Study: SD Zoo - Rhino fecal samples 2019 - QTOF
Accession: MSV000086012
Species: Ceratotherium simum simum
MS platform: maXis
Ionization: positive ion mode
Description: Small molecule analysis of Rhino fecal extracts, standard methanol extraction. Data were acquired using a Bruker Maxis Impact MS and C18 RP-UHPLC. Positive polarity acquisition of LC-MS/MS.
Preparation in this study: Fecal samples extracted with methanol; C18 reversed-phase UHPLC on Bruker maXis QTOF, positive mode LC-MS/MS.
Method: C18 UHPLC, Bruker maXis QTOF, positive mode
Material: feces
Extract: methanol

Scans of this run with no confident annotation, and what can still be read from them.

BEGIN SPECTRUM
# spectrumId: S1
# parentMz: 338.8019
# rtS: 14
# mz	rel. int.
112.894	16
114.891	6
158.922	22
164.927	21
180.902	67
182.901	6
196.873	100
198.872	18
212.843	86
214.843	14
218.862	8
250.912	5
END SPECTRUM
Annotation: Reads as inorganic or metal-containing ion. Confidence 0.65.

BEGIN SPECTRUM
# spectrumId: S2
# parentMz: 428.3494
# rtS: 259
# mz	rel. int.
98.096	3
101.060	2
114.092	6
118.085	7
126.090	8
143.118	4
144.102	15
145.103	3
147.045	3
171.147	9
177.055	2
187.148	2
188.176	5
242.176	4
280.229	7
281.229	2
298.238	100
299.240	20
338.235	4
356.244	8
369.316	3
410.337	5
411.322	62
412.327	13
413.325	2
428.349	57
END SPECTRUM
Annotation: Mass differences fit NH3 to 411.322. Best ion formula, uncertain: C23H46N3O4+. Confidence 0.82.
Ranked candidates for C23H45N3O4 [M+H]+: 0.18 CC(=O)NCCCCNCCCNC(=O)CCCCCCCCCCCCC(=O)O (in silico) | 0.82 none of these

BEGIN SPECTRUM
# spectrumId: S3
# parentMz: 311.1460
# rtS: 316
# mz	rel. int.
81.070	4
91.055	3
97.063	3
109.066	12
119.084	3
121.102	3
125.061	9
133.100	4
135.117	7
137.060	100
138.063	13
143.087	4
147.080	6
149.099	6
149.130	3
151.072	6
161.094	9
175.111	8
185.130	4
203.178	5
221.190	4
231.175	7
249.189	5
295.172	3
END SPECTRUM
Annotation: Best ion formula, uncertain: C14H24NaO6+. Confidence 0.79.

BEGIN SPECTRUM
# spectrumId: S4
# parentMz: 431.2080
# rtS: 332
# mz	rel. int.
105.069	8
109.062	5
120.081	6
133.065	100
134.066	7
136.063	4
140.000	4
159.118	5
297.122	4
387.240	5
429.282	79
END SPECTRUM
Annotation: Best ion formula, uncertain: C24H31O7+. This scan alone may not settle the call. Confidence 0.81.

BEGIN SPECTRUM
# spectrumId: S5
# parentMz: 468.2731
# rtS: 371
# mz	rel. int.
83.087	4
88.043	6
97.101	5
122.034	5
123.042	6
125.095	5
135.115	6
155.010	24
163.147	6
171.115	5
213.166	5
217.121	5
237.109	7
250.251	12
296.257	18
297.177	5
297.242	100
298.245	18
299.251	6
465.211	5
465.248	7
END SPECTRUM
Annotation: A weak lead: LPS O-15:1, C21H42NO8P, [M+H]+. This scan alone may not settle the call. Confidence 0.70.

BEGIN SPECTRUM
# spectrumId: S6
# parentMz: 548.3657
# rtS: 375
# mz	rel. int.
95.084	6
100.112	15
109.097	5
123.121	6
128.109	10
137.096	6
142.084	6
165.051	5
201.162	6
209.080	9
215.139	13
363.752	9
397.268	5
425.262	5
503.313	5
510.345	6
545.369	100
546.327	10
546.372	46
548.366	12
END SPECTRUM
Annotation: By mass alone: 137.096 C9H13O+, 100.112 C6H14N+. No confident formula. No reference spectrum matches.

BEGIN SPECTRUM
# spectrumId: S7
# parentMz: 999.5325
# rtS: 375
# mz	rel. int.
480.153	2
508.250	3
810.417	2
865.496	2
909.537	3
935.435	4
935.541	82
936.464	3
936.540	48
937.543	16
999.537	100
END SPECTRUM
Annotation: Ion C51H76N8NaO9S+, likely [M+Na]+ of C51H76N8O9S; structure open. Confidence 0.85.
Ranked candidates for C51H76N8O9S [M+Na]+: 0.43 CCC(C)C1N=C(O)C(Cc2ccccc2)N=C(O)C(CC(C)C)N=C(O)C2CCCN2C(=O)C(Cc2ccccc2)N=C(O)C(C(C)C)N=C(O)C(CC(C)C)N=C(O)C(CC[S+](C)[O-])N=C1O | 0.10 Cyclolinopeptide E, CCC(C)C1NC(=O)C(Cc2ccccc2)NC(=O)C(C(C)CC)NC(=O)C2CCCN2C(=O)C(Cc2ccccc2)NC(=O)C(C(C)C)NC(=O)C(C(C)CC)NC(=O)C(CC[S+](C)[O-])NC1=O | 0.47 none of these
